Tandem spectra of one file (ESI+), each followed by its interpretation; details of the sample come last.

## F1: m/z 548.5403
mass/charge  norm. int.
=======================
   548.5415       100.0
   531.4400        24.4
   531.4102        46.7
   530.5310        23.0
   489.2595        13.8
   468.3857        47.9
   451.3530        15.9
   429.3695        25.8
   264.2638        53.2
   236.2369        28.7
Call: Ion formula probably C36H70NO2+. Retention 452 s.

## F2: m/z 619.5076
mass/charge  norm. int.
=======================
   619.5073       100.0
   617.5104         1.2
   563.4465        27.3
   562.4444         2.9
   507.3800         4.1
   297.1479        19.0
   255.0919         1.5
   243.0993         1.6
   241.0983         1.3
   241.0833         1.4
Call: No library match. Ranked ion formulas (unconfirmed): C35H72O6P+ 0.16. Mass differences fit C4H8 to 563.4465. Retention 455 s.

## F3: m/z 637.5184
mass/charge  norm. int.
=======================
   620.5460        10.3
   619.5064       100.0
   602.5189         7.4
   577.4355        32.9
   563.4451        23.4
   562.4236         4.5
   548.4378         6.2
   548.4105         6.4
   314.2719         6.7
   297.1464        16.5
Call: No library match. Ranked ion formulas (unconfirmed): C34H73N2O6S+ 0.38. Retention 455 s.

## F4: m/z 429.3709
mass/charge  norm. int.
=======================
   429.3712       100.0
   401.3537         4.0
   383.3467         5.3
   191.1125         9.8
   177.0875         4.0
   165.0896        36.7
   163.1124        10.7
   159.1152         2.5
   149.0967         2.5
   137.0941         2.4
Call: Ion formula probably C29H49O2+. This scan alone may not settle the call. Retention 463 s.

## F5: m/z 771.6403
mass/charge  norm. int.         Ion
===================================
   771.6346       100.0 precursor
   753.6591         7.3
   753.6411         4.4
   753.6183         3.6
   630.6486        13.0
   630.6177        73.1 C42H80NO2+
   612.6008        35.4
   392.4095         3.1
   264.2732         5.2
   184.0716         6.5
Call: Ion formula probably C44H88N2O6P+. This scan alone may not settle the call. Estimated probability 0.81. Retention 470 s.

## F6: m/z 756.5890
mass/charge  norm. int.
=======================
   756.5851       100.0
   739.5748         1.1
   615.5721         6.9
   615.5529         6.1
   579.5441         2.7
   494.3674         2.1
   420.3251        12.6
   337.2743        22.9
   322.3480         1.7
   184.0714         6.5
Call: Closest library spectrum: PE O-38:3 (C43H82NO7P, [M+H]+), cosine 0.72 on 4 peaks; too weak to name it. Formula: undetermined. Mass differences fit C2H8NO4P to 615.5721. Retention 477 s.

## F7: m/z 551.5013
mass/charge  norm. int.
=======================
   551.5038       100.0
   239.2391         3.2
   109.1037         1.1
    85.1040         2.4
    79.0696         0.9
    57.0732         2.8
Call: Ion formula probably C35H67O4+. Retention 482 s.

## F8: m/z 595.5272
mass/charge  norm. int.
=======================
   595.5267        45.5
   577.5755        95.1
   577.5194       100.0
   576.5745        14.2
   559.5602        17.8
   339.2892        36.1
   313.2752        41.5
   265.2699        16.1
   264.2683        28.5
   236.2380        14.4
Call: Likely formula C37H70O5 ([M+H]+, ion C37H71O5+). Retention 482 s.

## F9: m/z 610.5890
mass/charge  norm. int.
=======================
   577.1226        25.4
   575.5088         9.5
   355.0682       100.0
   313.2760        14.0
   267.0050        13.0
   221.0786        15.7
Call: Reads as siloxane background ion. Estimated probability 0.95. Retention 482 s.

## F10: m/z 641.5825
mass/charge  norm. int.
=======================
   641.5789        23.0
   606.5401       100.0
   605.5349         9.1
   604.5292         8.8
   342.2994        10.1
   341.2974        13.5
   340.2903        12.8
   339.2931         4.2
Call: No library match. Ranked ion formulas (unconfirmed): C43H77O3+ 0.09. Retention 489 s.

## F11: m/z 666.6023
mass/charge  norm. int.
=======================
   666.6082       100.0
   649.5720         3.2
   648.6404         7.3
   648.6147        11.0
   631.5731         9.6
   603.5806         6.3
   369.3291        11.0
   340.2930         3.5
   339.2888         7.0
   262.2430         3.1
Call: Composition C41H80NO5+; not identified further. Retention 490 s.

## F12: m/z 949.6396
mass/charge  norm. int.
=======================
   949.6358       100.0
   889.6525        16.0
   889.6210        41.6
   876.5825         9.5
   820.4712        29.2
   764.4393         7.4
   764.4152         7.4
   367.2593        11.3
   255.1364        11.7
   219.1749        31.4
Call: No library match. Formula: undetermined. Mass differences fit C2H4O2 to 889.6210. Retention 491 s.

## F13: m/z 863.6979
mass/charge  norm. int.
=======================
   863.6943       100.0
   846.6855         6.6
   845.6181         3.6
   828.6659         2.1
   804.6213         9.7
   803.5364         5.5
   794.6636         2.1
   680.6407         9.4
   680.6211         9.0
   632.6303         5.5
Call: Ion formula probably C49H97N2NaO6P+. Another ion of the same compound would help confirm this. Retention 506 s.

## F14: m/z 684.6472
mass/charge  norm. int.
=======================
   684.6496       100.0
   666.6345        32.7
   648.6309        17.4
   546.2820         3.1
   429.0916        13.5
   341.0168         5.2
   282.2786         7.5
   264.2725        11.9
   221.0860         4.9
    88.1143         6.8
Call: Composition C42H86NO5+; not identified further. This scan alone may not settle the call. Retention 508 s.

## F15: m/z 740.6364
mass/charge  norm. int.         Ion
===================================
   740.6387       100.0 precursor
   680.5378         7.6
   551.5011        28.5
   495.3986         3.4
   467.3727        61.7 C28H51O5+
   350.3433        11.6 C23H44NO+
   282.2771         4.2
   119.0274         9.3
Call: Ion formula probably C44H86NO7+. This scan alone may not settle the call. Estimated probability 0.70. Retention 508 s.

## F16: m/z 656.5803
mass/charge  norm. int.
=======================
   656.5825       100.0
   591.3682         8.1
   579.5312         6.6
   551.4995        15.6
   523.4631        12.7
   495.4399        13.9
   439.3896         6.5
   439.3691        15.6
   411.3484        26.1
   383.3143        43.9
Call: Composition C39H78NO6+; not identified further. This scan alone may not settle the call. Retention 528 s.

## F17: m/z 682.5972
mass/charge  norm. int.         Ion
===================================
   682.5975       100.0 precursor
   665.4645        13.2
   577.5173        19.4 C37H69O4+
   549.4808        13.9
   521.4540        15.7
   465.3937        11.5 C29H53O4+
   437.3579        15.9
   409.3307        24.5 C25H45O4+
   383.3158        34.7 C23H43O4+
   381.3042        10.3
Call: Composition C41H80NO6+; not identified further. Likely class: Glycerolipids. This scan alone may not settle the call. Estimated probability 0.97. Retention 531 s.

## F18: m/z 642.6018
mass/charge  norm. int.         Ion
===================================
   642.6039        10.7 precursor
   607.5644       100.0 C39H75O4+ (loss of H2O + NH3)
   341.3047        26.3 C21H41O3+
Call: Ion formula probably C39H80NO5+. Retention 536 s.

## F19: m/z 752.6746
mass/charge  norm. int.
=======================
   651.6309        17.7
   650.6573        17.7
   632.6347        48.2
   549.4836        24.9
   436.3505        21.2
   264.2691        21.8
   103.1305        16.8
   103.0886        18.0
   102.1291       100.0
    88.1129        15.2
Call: Ion formula probably C46H90NO6+. This scan alone may not settle the call. Retention 537 s.

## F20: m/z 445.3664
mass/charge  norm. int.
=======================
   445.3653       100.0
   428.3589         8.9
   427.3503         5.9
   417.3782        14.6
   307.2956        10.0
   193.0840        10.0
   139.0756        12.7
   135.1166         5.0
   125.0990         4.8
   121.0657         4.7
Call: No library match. Formula: undetermined. Small ions: 135.1166 C10H15+, 121.0657 C8H9O+. Retention 538 s.

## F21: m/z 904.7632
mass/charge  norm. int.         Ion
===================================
   904.7565       100.0 precursor
   887.7254        17.8
   887.5503         4.4
   631.4882        83.3
   605.4769        50.9 C37H65O6+
   577.5206        42.4 C37H69O4+
   293.2116        12.9 C18H29O3+
Call: Composition C55H102NO8+; not identified further. Likely class: Glycerolipids. Estimated probability 0.99. Retention 539 s.

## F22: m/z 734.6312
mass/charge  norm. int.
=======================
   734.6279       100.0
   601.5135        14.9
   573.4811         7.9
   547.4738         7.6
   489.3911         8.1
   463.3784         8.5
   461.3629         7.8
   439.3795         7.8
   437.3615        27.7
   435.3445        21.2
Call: Ion formula probably C45H84NO6+. This scan alone may not settle the call. Retention 544 s.

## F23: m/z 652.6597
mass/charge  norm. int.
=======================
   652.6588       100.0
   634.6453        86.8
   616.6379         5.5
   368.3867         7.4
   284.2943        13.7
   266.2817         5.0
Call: Composition C42H86NO3+; not identified further. This scan alone may not settle the call. Retention 548 s.

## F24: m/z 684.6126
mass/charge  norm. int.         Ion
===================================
   684.6120       100.0 precursor
   551.5067        13.7
   523.4698        27.6
   495.4420        17.4 C31H59O4+
   467.4069        33.5
   439.3792        32.6 C27H51O4+
   429.0963         4.1
   411.3465        54.6 C25H47O4+
   383.3155         7.1 C23H43O4+
   309.2774        13.2
Call: Composition C41H82NO6+; not identified further. Likely class: Glycerolipids. This scan alone may not settle the call. Estimated probability 0.97. Retention 551 s.

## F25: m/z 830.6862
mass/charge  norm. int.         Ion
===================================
   830.6874       100.0 precursor
   813.6592         6.8 C51H89O7+ (loss of NH3)
   771.4878         4.7
   599.5033        12.7 C39H67O4+
   573.4866         6.8 C37H65O4+
   571.4700         5.8
   547.4667         6.1
   521.4534        38.7
   519.4406        25.8 C33H59O4+
   184.0731         9.7 C9H12O4+•
Call: Ion formula probably C51H92NO7+. This scan alone may not settle the call. Estimated probability 0.73. Retention 552 s.

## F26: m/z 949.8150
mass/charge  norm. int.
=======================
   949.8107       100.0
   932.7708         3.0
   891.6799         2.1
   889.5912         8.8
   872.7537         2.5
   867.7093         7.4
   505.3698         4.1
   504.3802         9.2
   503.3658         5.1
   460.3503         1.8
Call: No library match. Formula: undetermined. Retention 553 s.

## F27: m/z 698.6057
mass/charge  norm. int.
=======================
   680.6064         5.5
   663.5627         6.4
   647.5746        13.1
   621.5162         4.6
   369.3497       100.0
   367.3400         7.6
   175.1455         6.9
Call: Composition C45H80NO4+; not identified further. This scan alone may not settle the call. Retention 556 s.

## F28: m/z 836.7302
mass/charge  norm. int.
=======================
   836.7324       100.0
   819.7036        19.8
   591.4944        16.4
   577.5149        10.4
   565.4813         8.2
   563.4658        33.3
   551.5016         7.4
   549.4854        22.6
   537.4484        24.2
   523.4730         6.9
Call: Ion formula probably C51H98NO7+. This scan alone may not settle the call. Retention 560 s.

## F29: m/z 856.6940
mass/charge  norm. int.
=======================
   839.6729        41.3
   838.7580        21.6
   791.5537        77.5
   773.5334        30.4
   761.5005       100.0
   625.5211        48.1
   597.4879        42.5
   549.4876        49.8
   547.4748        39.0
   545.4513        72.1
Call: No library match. Formula: undetermined. Mass differences fit NH3 to 839.6729. Retention 560 s.

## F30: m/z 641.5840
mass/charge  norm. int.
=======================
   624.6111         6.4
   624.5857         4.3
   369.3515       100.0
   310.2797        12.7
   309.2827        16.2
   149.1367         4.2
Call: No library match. Ranked ion formulas (unconfirmed): C43H77O3+ 0.30. Retention 566 s.

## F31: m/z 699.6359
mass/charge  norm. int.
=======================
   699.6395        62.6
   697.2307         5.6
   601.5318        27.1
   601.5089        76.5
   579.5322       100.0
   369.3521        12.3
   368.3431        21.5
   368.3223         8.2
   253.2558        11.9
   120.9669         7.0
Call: Reads as inorganic or metal-containing ion. Estimated probability 0.80. Retention 567 s.

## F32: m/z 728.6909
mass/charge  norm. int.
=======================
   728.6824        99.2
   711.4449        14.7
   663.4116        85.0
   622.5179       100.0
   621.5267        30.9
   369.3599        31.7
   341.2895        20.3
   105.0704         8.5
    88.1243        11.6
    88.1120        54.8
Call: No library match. Formula: undetermined. Small ions: 105.0704 C8H9+, 88.1120 C5H14N+. Retention 567 s.

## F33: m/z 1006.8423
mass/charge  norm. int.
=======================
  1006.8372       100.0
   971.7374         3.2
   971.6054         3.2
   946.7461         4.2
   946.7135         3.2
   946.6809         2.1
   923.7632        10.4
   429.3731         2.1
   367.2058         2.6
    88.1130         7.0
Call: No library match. Formula: undetermined. Small ions: 88.1130 C5H14N+. Retention 573 s.

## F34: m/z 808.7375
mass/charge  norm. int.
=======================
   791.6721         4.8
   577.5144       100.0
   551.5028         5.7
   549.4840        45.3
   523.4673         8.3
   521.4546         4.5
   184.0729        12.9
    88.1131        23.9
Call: Ion formula probably C50H98NO6+. This scan alone may not settle the call. Retention 574 s.

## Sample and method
Source: Homo sapiens
Sample: clinical group: control; material: plasma
Dataset: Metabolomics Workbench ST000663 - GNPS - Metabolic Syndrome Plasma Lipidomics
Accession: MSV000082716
